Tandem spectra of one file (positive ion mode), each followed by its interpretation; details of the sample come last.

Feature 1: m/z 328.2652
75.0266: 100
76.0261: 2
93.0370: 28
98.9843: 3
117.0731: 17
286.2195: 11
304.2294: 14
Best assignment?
Precursor loses C3H6 to 286.2195. Tentative formulas, best first: C19H38NOS+ (score 0.17, explains 70%). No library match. It comes off at 634 s.

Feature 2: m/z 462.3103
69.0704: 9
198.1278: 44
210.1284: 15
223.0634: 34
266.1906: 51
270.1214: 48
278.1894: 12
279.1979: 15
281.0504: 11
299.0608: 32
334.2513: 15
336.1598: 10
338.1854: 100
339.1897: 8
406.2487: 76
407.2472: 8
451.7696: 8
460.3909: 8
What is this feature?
Precursor loses C4H8 to 406.2487. Fragments with one fitting formula: 69.0704 C5H9+. Formula: undetermined. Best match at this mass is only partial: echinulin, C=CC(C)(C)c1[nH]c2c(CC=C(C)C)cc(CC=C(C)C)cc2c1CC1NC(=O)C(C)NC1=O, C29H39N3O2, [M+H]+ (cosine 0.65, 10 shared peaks). It comes off at 643 s.

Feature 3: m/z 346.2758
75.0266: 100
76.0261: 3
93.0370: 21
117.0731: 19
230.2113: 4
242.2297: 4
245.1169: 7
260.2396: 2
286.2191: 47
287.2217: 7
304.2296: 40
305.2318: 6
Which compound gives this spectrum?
Precursor loses C3H6 to 304.2296. Tentative formulas, best first: C19H40NO2S+ (score 0.12, explains 71%). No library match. It comes off at 650 s.

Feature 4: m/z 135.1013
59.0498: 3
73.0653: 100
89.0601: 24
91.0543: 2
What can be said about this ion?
Likely 2-(2-Ethoxyethoxy)ethanol, CCOCCOCCO (C6H14O3, [M+H]+). Class: Organooxygen compounds. Confidence 0.80. It comes off at 656 s.
Annotated peaks: m/z 89.0601 C4H9O2+ (loss of C2H6O); m/z 73.0653 C4H9O+ (piece *CCOCC)
Chance of each structure for C6H14O3 [M+H]+: 0.80 2-(2-Ethoxyethoxy)ethanol, CCOCCOCCO; 0.20 not listed

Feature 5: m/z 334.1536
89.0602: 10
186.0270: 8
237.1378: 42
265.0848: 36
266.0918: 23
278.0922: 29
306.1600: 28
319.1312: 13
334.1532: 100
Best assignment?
Reads as calcium adduct ion (CaC13H28NO6+). Confidence 0.57. It comes off at 638 s.

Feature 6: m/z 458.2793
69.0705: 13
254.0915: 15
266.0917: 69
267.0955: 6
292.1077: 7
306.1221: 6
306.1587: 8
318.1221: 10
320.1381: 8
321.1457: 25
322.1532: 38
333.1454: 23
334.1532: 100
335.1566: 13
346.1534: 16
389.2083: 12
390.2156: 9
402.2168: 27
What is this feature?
C29H36N3O2+; most likely C29H35N3O2 as [M+H]+. No structure assigned. Class: Indoles and derivatives. Confidence 0.99. It comes off at 643 s.
Annotated peaks: m/z 402.2168 C25H28N3O2+ (loss of C4H8); m/z 389.2083 C24H27N3O2+•; m/z 346.1534 C21H20N3O2+ (loss of C8H16); m/z 321.1457 C19H19N3O2+•; m/z 320.1381 C19H18N3O2+ (loss of C10H18); m/z 306.1587 C19H20N3O+ (loss of C10H16O); m/z 292.1077 C17H14N3O2+ (loss of C12H22); m/z 266.0917 C15H12N3O2+ (loss of C14H24); m/z 254.0915 C14H12N3O2+; m/z 69.0705 C5H9+
Chance of each structure for C29H35N3O2 [M+H]+: 0.09 C=CC(C)(C)c1[nH]c2c(CC=C(C)C)cc(CC=C(C)C)cc2c1C=c1nc(O)c(=C)[nH]c1=O; 0.03 C=CC(C)(C)c1[nH]c2ccc(CC=C(C)C)c(CC=C(C)C)c2c1C=c1nc(O)c(=C)[nH]c1=O; 0.88 not listed

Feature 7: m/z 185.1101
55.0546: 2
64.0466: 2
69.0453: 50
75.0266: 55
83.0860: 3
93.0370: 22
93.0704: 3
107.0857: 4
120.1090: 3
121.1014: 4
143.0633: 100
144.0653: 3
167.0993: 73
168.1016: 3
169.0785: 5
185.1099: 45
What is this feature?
Precursor loses H2O to 167.0993, C3H6 to 143.0633. Fragments with one fitting formula: 69.0453 C3H5N2+. Formula: undetermined. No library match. It comes off at 647 s.

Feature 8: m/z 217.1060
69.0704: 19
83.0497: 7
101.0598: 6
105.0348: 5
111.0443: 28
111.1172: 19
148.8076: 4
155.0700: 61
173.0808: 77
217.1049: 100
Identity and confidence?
Tentative formulas, best first: C10H17O5+ (score 0.89, explains 89%). The first would be C10H16O5 as [M+H]+. If C10H17O5+: fragment formulas: 173.0808 C8H13O4+, 155.0700 C8H11O3+, 111.1172 C8H15+, 111.0443 C6H7O2+, 101.0598 C5H9O2+, 83.0497 C5H7O+, 69.0704 C5H9+. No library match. It comes off at 654 s.

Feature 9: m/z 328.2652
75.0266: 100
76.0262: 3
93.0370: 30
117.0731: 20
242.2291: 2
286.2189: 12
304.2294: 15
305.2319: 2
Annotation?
Precursor loses C3H6 to 286.2189. Tentative formulas, best first: C19H38NOS+ (score 0.29, explains 68%). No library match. It comes off at 654 s.

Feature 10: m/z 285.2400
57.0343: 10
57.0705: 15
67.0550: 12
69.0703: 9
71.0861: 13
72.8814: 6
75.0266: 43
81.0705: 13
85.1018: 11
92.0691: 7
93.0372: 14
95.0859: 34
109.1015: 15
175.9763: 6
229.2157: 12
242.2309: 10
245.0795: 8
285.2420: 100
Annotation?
Ion formula C17H33O3+; adduct and structure open. Class: Glycerolipids. Confidence 1.00. It comes off at 632 s.
Annotated peaks: m/z 285.2420 C17H33O3+ (precursor); m/z 229.2157 C14H29O2+ (loss of C3H4O); m/z 109.1015 C8H13+ (loss of C9H20O3); m/z 95.0859 C7H11+ (loss of C10H22O3); m/z 85.1018 C6H13+; m/z 81.0705 C6H9+; m/z 71.0861 C5H11+; m/z 69.0703 C5H9+; m/z 67.0550 C5H7+; m/z 57.0705 C4H9+; m/z 57.0343 C3H5O+

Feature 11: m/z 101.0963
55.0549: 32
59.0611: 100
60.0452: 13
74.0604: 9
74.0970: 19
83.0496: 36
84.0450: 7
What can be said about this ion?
C6H13O+; most likely C6H12O as [M+H]+. No structure assigned. Much of the strong signal is not assigned to this ion. It comes off at 638 s.

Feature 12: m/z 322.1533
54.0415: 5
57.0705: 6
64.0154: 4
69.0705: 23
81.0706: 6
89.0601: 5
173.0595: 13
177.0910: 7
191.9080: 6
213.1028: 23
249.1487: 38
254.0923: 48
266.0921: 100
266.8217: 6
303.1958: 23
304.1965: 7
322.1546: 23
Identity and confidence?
C19H20N3O2+; most likely C19H19N3O2 as [M+H]+. No structure assigned. Confidence 0.78. It comes off at 631 s.
Annotated peaks: m/z 322.1546 C19H20N3O2+ (precursor); m/z 266.0921 C15H12N3O2+ (loss of C4H8); m/z 254.0923 C14H12N3O2+ (loss of C5H8); m/z 213.1028 C13H13N2O+ (loss of C6H7NO); m/z 177.0910 C11H13O2+ (loss of C8H7N3); m/z 173.0595 C11H9O2+ (loss of C8H11N3); m/z 81.0706 C6H9+; m/z 69.0705 C5H9+; m/z 57.0705 C4H9+
Chance of each structure for C19H19N3O2 [M+H]+: 0.41 C=CC(C)(C)c1[nH]c2ccccc2c1C=c1nc(O)c(=C)[nH]c1=O; 0.04 CC(C)=CCc1cccc2c3c([nH]c12)-c1nc(O)cc(=O)n1CC3 (in silico); 0.55 not listed

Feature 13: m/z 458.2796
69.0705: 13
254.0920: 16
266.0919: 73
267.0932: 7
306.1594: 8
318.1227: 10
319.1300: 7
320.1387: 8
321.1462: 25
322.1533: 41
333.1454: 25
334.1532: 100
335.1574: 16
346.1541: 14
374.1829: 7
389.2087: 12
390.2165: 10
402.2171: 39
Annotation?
C29H36N3O2+; most likely C29H35N3O2 as [M+H]+. No structure assigned. Class: Indoles and derivatives. Confidence 0.99. It comes off at 654 s.
Annotated peaks: m/z 402.2171 C25H28N3O2+ (loss of C4H8); m/z 390.2165 C24H28N3O2+ (loss of C5H8); m/z 389.2087 C24H27N3O2+•; m/z 346.1541 C21H20N3O2+ (loss of C8H16); m/z 321.1462 C19H19N3O2+•; m/z 320.1387 C19H18N3O2+ (loss of C10H18); m/z 318.1227 C19H16N3O2+ (loss of C10H20); m/z 306.1594 C19H20N3O+ (loss of C10H16O); m/z 266.0919 C15H12N3O2+ (loss of C14H24); m/z 254.0920 C14H12N3O2+; m/z 69.0705 C5H9+
Chance of each structure for C29H35N3O2 [M+H]+: 0.09 C=CC(C)(C)c1[nH]c2c(CC=C(C)C)cc(CC=C(C)C)cc2c1C=c1nc(O)c(=C)[nH]c1=O; 0.03 C=CC(C)(C)c1[nH]c2ccc(CC=C(C)C)c(CC=C(C)C)c2c1C=c1nc(O)c(=C)[nH]c1=O; 0.88 not listed

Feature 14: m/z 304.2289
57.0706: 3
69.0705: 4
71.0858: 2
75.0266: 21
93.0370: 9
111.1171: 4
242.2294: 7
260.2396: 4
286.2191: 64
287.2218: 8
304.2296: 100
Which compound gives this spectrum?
Precursor loses H2O to 286.2191. Fragments with one fitting formula: 111.1171 C8H15+, 69.0705 C5H9+. Tentative formulas, best first: C16H34NO2S+ (score 0.24, explains 81%). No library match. It comes off at 641 s.

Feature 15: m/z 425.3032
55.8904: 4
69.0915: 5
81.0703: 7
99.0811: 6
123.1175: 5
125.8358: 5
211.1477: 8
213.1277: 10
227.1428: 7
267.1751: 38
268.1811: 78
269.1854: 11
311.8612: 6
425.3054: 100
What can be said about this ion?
C28H41O3+; most likely C28H40O3 as [M+H]+. No structure assigned. Class: Steroids and steroid derivatives. Confidence 0.76. It comes off at 633 s.
Annotated peaks: m/z 425.3054 C28H41O3+ (precursor); m/z 268.1811 C19H24O+•; m/z 267.1751 C19H23O+ (loss of C9H18O2); m/z 227.1428 C16H19O+ (loss of C12H22O2); m/z 213.1277 C15H17O+; m/z 211.1477 C16H19+; m/z 123.1175 C9H15+; m/z 99.0811 C6H11O+; m/z 81.0703 C6H9+
Chance of each structure for C28H40O3 [M+H]+: 0.10 CC(C=CC(CO)C(C)(C)O)C1CCC2=C3C=CC4=CC(=O)CCC4(C)C3CCC21C; 0.09 CC(C=CC(C)(O)C(C)(C)O)C1CCC2=C3C=CC4=CC(=O)CCC4(C)C3CCC21C (in silico); 0.81 not listed

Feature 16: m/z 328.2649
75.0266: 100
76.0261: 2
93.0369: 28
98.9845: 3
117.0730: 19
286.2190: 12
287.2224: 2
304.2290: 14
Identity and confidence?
Precursor loses C3H6 to 286.2190. Tentative formulas, best first: C19H38NOS+ (score 0.24, explains 67%). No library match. It comes off at 644 s.

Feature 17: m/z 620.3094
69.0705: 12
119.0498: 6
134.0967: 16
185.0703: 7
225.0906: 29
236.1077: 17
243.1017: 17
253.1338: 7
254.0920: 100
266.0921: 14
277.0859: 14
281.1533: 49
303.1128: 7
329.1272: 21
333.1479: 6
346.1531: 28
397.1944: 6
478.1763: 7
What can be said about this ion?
[M+H]+ of C38H41N3O5; a weak lead is C=CC(C)(C)c1[nH]c2ccccc2c1C=C1NC(=O)C2(CC(C)C=CC2C=Cc2c(O)cc(CC=C(C)C)c(O)c2C=O)NC1=O or something close to it. Class: Prenol lipids. Confidence 0.52. It comes off at 631 s.
Annotated peaks: m/z 478.1763 C29H24N3O4+ (loss of C9H18O); m/z 397.1944 C31H25+; m/z 346.1531 C18H22N2O5+•; m/z 333.1479 C22H21O3+; m/z 329.1272 C21H17N2O2+; m/z 303.1128 C19H15N2O2+; m/z 281.1533 C19H21O2+; m/z 277.0859 C18H13O3+; m/z 266.0921 C15H12N3O2+; m/z 254.0920 C14H12N3O2+; m/z 253.1338 C16H17N2O+; m/z 243.1017 C15H15O3+; m/z 236.1077 C16H14NO+; m/z 225.0906 C15H13O2+; m/z 185.0703 C11H9N2O+; m/z 134.0967 C9H12N+; m/z 119.0498 C8H7O+; m/z 69.0705 C5H9+
Chance of each structure for C38H41N3O5 [M+H]+: 0.25 C=CC(C)(C)c1[nH]c2ccccc2c1C=C1NC(=O)C2(CC(C)C=CC2C=Cc2c(O)cc(CC=C(C)C)c(O)c2C=O)NC1=O; 0.11 C=CC(C)(C)c1[nH]c2ccccc2c1C=C1NC(=O)C2(CC(C=Cc3c(O)cc(CC=C(C)C)c(O)c3C=O)C=CC2C)NC1=O; 0.64 not listed

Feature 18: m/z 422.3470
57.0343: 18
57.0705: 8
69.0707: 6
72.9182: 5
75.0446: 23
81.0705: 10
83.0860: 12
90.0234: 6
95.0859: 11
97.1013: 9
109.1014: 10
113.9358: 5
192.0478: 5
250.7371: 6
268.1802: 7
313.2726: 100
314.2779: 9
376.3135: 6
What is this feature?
[M+NH4]+ of C22H44O6; a weak lead is [3-(2,3-dihydroxypropoxy)-2-hydroxypropyl] hexadecanoate, CCCCCCCCCCCCCCCC(=O)OCC(O)COCC(O)CO or something close to it. Confidence 0.52. It comes off at 649 s.
Annotated peaks: m/z 313.2726 C19H37O3+ (loss of C3H11NO3); m/z 109.1014 C8H13+; m/z 97.1013 C7H13+; m/z 95.0859 C7H11+; m/z 83.0860 C6H11+; m/z 81.0705 C6H9+; m/z 75.0446 C3H7O2+; m/z 69.0707 C5H9+; m/z 57.0705 C4H9+; m/z 57.0343 C3H5O+
Chance of each structure for C22H44O6 [M+NH4]+: 0.42 [3-(2,3-dihydroxypropoxy)-2-hydroxypropyl] hexadecanoate, CCCCCCCCCCCCCCCC(=O)OCC(O)COCC(O)CO; 0.05 CC(C)CCCCCCCCCCCCC(=O)OCC(O)COCC(O)CO; 0.05 CCCCCCCCCCCCCCCC(=O)OC(CO)COCC(O)CO (in silico); 0.04 [2-(2,3-dihydroxypropoxy)-3-hydroxypropyl] hexadecanoate, CCCCCCCCCCCCCCCC(=O)OCC(CO)OCC(O)CO; 0.44 not listed

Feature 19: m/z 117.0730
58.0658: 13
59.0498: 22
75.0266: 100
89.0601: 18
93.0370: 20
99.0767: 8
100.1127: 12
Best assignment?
Precursor loses C3H6 to 75.0266. Formula: undetermined. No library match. It comes off at 647 s.

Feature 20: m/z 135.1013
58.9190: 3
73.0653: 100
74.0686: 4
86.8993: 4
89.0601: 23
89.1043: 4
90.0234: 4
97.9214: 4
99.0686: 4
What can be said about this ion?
Likely 2-(2-Ethoxyethoxy)ethanol, CCOCCOCCO (C6H14O3, [M+H]+). Class: Organooxygen compounds. Confidence 0.80. It comes off at 635 s.
Annotated peaks: m/z 89.0601 C4H9O2+ (loss of C2H6O); m/z 73.0653 C4H9O+ (piece *CCOCC)
Chance of each structure for C6H14O3 [M+H]+: 0.80 2-(2-Ethoxyethoxy)ethanol, CCOCCOCCO; 0.20 not listed

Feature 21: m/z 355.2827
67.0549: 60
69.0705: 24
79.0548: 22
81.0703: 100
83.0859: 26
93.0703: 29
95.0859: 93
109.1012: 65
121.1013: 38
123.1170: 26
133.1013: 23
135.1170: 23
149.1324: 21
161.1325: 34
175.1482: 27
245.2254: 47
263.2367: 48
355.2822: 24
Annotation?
C21H39O4+; most likely C21H38O4 as [M+H]+. No structure assigned. Confidence 0.95. It comes off at 633 s.
Annotated peaks: m/z 355.2822 C21H39O4+ (precursor); m/z 263.2367 C18H31O+ (loss of C3H8O3); m/z 245.2254 C18H29+ (loss of C3H10O4); m/z 175.1482 C13H19+ (loss of C8H20O4); m/z 161.1325 C12H17+ (loss of C9H22O4); m/z 149.1324 C11H17+; m/z 135.1170 C10H15+; m/z 133.1013 C10H13+; m/z 123.1170 C9H15+; m/z 121.1013 C9H13+; m/z 109.1012 C8H13+; m/z 95.0859 C7H11+; m/z 93.0703 C7H9+; m/z 83.0859 C6H11+; m/z 81.0703 C6H9+; m/z 79.0548 C6H7+; m/z 69.0705 C5H9+; m/z 67.0549 C5H7+

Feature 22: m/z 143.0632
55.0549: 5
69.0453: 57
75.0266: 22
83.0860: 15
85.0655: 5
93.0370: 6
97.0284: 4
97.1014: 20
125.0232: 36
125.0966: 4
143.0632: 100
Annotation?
C6H11N2S+; most likely C6H10N2S as [M+H]+. No structure assigned. This scan alone may not settle the call. Confidence 0.83. It comes off at 645 s.
Annotated peaks: m/z 143.0632 C6H11N2S+ (precursor); m/z 83.0860 C6H11+ (loss of N2S); m/z 75.0266 C3H7S+ (loss of C3H4N2); m/z 69.0453 C3H5N2+ (loss of C3H6S); m/z 55.0549 C4H7+ (loss of C2H4N2S)
Chance of each structure for C6H10N2S [M+H]+: 0.34 3-imidazol-1-ylpropane-1-thiol, SCCCn1ccnc1; 0.66 not listed

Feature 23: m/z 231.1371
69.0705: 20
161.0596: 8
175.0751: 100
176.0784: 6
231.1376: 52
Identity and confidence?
C15H19O2+; most likely C15H18O2 as [M+H]+. No structure assigned. Confidence 0.81. It comes off at 637 s.
Annotated peaks: m/z 231.1376 C15H19O2+ (precursor); m/z 175.0751 C11H11O2+ (loss of C4H8); m/z 161.0596 C10H9O2+ (loss of C5H10); m/z 69.0705 C5H9+ (loss of C10H10O2)

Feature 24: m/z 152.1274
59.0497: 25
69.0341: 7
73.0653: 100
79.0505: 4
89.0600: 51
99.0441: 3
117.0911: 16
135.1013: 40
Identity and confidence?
Likely 2-(2-Ethoxyethoxy)ethanol, CCOCCOCCO (C6H14O3, [M+NH4]+). Class: Organooxygen compounds. Confidence 0.81. It comes off at 649 s.
Annotated peaks: m/z 135.1013 C6H15O3+ (loss of NH3); m/z 117.0911 C6H13O2+ (loss of H2O + NH3); m/z 89.0600 C4H9O2+ (loss of C2H9NO); m/z 73.0653 C4H9O+ (piece *CCOCC); m/z 69.0341 C4H5O+ (loss of C2H13NO2); m/z 59.0497 C3H7O+ (loss of C3H11NO2)
Chance of each structure for C6H14O3 [M+NH4]+: 0.81 2-(2-Ethoxyethoxy)ethanol, CCOCCOCCO; 0.19 not listed

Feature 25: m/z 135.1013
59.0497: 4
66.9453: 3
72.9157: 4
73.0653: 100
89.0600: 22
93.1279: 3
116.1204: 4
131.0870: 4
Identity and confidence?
Likely 2-(2-Ethoxyethoxy)ethanol, CCOCCOCCO (C6H14O3, [M+H]+). Confidence 0.80. It comes off at 645 s.
Annotated peaks: m/z 89.0600 C4H9O2+ (loss of C2H6O); m/z 73.0653 C4H9O+ (piece *CCOCC)
Chance of each structure for C6H14O3 [M+H]+: 0.80 2-(2-Ethoxyethoxy)ethanol, CCOCCOCCO; 0.20 not listed

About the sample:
Organisms in the study include: Bacteria, Fungi
MS platform: Q Exactive Plus
Run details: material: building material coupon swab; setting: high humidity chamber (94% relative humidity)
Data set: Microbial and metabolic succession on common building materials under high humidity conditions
Keywords: metabolomics, built environment
